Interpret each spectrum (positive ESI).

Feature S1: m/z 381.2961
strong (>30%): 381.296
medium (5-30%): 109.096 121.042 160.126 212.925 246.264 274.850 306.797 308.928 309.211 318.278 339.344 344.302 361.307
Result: Ion formula probably C21H42NaO4+. Another ion of the same compound would help confirm this. Retention time: 8.2 min.

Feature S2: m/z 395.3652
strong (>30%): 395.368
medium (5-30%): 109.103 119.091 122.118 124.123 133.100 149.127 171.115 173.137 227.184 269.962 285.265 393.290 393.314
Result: Ion formula probably C27H48Na+. Some main peaks are unassigned, so the spectrum may be mixed. Retention time: 8.9 min.

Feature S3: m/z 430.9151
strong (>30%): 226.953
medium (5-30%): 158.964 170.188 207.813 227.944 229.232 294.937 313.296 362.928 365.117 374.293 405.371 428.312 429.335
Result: Likely inorganic or metal-containing ion. This scan alone may not settle the call. Estimated probability 0.69. Retention time: 9.5 min.

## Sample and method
Sample origin: Homo sapiens
MS platform: maXis
Study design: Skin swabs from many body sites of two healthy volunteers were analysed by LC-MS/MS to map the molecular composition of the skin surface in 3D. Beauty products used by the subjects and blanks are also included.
Clinical group: healthy
Extract: ethanol-water (1:1)
Material: skin swab
Method: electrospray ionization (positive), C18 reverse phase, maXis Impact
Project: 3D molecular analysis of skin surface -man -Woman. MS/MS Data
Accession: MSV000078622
